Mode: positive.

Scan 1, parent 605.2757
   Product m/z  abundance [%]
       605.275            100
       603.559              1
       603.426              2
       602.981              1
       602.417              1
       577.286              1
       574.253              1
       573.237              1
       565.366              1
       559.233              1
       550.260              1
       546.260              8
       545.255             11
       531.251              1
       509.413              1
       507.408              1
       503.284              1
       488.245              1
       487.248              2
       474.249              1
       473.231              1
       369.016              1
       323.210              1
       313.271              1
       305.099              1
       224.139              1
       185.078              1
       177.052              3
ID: Best ion formula, uncertain: C36H37N4O5+. Likely class: Tetrapyrroles and derivatives. (p = 0.57). It comes off at 8.9 min.

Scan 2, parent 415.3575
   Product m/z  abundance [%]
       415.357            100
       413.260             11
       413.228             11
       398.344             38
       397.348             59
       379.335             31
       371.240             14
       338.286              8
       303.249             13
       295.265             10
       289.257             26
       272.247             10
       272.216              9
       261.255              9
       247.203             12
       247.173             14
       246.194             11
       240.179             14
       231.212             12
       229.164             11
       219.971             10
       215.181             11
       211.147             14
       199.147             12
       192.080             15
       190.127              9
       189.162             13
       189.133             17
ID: Likely formula C28H46O2 ([M+H]+, ion C28H47O2+). It comes off at 9.2 min.

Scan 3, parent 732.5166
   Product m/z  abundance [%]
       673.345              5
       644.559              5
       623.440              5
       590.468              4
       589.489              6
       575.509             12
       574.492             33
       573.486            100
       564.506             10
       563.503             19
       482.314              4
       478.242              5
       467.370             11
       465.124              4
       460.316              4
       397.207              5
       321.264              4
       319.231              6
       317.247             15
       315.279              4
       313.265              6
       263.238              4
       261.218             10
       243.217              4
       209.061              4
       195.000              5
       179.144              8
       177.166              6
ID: Best ion formula, uncertain: C39H75NO9P+. (p = 0.78). It comes off at 9.0 min.

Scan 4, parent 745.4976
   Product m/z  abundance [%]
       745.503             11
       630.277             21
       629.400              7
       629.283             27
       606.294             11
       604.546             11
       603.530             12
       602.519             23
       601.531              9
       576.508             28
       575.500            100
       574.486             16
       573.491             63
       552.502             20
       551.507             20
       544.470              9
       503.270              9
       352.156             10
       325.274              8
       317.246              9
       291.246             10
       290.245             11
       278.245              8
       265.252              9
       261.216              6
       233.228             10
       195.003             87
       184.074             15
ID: Best ion formula, uncertain: C38H75NaO10P+. It comes off at 9.0 min.

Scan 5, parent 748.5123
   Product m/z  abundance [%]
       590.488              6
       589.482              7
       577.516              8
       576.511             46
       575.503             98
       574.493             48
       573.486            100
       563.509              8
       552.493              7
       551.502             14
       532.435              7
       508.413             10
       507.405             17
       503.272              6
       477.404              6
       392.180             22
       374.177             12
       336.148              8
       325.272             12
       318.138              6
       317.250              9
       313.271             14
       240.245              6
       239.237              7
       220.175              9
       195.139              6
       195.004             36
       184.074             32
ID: Best ion formula, uncertain: C39H75NO10P+. This scan alone may not settle the call. (p = 0.72). It comes off at 8.9 min.

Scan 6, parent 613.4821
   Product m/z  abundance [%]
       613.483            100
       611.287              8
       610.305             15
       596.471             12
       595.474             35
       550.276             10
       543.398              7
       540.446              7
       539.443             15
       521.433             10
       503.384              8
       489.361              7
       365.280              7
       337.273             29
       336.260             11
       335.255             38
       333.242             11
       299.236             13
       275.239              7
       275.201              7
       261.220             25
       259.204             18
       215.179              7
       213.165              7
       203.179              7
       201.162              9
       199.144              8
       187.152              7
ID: Best ion formula, uncertain: C39H65O5+. It comes off at 9.1 min.

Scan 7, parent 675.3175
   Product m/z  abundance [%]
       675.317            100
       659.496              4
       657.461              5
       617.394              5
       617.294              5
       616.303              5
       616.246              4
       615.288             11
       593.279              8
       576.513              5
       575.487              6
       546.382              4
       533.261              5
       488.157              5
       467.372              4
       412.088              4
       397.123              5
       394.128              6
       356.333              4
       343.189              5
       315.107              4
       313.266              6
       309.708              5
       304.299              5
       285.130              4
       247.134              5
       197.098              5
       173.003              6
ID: Best ion formula, uncertain: C40H43N4O6+. This scan alone may not settle the call. It comes off at 9.0 min.

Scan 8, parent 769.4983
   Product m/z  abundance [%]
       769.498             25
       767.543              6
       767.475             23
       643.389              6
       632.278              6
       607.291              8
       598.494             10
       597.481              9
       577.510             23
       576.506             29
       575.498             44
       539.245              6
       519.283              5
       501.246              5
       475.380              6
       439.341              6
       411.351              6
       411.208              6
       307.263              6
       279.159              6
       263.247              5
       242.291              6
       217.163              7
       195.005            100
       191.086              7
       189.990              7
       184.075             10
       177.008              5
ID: Best ion formula, uncertain: C40H75NaO10P+. It comes off at 9.1 min.

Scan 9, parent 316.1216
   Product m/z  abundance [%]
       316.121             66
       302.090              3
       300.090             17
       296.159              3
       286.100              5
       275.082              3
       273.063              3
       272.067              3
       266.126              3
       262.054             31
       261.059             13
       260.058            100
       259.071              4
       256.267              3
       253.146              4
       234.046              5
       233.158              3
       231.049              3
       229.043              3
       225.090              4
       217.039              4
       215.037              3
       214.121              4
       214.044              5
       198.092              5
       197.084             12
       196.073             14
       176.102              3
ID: [M+H]+ of C17H18ClN3O, probably Bumetrizole, Cc1cc(-n2nc3ccc(Cl)cc3n2)c(O)c(C(C)(C)C)c1. Likely class: Azoles. (p = 0.82). It comes off at 9.0 min.
Structure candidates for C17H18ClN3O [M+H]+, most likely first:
82% Bumetrizole, Cc1cc(-n2nc3ccc(Cl)cc3n2)c(O)c(C(C)(C)C)c1
18% not listed

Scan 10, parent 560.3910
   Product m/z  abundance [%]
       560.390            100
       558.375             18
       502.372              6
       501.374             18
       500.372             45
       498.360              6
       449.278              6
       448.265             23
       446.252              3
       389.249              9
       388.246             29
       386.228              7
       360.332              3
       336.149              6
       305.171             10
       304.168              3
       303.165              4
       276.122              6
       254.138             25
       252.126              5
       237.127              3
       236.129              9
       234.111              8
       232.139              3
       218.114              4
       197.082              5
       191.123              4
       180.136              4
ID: Likely formula C31H55NO6 ([M+Na]+, ion C31H55NNaO6+). (p = 0.81). It comes off at 9.2 min.

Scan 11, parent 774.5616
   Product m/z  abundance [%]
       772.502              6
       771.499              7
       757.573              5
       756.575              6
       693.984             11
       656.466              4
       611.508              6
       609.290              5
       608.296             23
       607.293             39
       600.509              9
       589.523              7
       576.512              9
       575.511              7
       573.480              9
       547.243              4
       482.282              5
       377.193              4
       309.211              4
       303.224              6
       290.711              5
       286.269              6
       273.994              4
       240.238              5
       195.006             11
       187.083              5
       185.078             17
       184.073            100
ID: A weak lead: PC 34:2;O, C42H80NO9P, [M+H]+. (p = 0.58). It comes off at 9.1 min.

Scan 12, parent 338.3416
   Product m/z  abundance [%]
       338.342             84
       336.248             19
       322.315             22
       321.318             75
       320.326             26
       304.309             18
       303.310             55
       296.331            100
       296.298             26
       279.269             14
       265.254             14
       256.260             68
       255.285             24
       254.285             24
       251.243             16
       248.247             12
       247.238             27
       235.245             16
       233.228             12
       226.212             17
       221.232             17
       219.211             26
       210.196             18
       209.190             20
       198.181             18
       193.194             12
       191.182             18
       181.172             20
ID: The ion is C22H44NO+. Much of the strong signal is not assigned to this ion. It comes off at 9.2 min.

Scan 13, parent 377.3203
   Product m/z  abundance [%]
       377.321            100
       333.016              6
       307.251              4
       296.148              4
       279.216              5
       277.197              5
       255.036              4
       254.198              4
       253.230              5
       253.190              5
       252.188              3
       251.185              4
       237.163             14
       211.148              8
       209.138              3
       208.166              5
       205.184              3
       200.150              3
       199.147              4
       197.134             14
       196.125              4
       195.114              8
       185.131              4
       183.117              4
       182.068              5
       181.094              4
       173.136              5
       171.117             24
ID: Best ion formula, uncertain: C28H41+. It comes off at 8.9 min.

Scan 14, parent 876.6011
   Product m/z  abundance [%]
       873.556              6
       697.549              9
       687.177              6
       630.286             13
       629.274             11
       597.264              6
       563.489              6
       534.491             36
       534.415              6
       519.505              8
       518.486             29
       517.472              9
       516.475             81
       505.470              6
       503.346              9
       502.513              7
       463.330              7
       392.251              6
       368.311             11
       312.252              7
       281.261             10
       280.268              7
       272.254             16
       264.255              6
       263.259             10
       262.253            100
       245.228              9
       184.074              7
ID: A weak lead: Hex2Cer 34:2;O3, C46H85NO14, [M+H]+. This scan alone may not settle the call. (p = 0.85). It comes off at 9.0 min.

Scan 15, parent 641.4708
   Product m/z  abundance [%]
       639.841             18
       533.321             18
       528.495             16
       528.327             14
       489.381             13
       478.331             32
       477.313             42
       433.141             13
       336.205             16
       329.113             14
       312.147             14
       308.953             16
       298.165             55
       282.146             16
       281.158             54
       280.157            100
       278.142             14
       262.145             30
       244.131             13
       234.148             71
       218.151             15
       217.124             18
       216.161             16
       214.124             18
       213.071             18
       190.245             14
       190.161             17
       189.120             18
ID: Best ion formula, uncertain: C35H65N2O8+. Another ion of the same compound would help confirm this. (p = 0.66). It comes off at 9.2 min.

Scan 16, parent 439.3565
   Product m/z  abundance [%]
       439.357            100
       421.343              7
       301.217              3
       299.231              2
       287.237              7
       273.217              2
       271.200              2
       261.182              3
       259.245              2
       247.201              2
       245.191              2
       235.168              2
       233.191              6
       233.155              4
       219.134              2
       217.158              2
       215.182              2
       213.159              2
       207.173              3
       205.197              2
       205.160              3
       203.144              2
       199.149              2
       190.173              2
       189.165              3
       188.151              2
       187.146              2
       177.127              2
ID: The ion is C30H47O2+. It comes off at 9.2 min.

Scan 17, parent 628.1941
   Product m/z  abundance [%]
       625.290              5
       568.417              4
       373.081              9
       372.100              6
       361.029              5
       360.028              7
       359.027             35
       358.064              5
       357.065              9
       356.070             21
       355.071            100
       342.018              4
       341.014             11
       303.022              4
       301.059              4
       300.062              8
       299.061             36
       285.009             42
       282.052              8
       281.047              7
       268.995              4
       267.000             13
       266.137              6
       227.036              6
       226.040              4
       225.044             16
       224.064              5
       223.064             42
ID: Reads as siloxane background ion. (p = 0.95). It comes off at 9.1 min.

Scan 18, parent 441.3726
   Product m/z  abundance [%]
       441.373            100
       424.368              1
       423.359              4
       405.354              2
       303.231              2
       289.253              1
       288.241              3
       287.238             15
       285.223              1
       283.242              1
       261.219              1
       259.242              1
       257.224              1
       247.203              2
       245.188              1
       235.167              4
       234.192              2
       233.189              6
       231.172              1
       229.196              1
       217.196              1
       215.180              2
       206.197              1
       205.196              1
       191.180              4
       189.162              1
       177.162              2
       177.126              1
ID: The ion is C30H49O2+. This scan alone may not settle the call. (p = 0.97). It comes off at 9.0 min.
Structure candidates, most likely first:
9% Oleanolic aldehyde, CC1(C)CCC2(C=O)CCC3(C)C(=CCC4C5(C)CCC(O)C(C)(C)C5CCC43C)C2C1 as [M+H]+
8% ursolic aldehyde, CC1CCC2(C=O)CCC3(C)C(=CCC4C5(C)CCC(O)C(C)(C)C5CCC43C)C2C1C as [M+H]+
8% 22alpha-Hydroxyerythrodiol, CC1(C)CC(O)C2(CO)CCC3(C)C(=CCC4C5(C)CCC(O)C(C)(C)C5CCC43C)C2C1 as [M+H-H2O]+
3% CC1(C)CC2C3=CCC4C5(C)CCC(O)C(C)(C)C5CCC4(C)C3(C)CCC2(C)C(O)C1O as [M+H-H2O]+
72% not listed

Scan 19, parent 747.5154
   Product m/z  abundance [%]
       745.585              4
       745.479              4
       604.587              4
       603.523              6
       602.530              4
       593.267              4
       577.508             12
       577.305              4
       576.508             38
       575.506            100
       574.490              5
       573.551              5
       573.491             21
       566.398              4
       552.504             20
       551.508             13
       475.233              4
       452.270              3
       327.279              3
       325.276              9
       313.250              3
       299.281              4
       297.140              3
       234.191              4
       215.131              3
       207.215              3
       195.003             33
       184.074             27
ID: Best ion formula, uncertain: C40H76O10P+. This scan alone may not settle the call. It comes off at 9.1 min.

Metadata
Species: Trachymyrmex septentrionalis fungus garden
Acquired on: maXis
Study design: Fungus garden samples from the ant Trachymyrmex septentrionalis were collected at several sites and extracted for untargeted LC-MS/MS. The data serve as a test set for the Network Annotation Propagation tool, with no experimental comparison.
This injection: material: fungus garden; method: C18 reversed phase, ESI, maXis Q-TOF; extract: dichloromethane/methanol
Data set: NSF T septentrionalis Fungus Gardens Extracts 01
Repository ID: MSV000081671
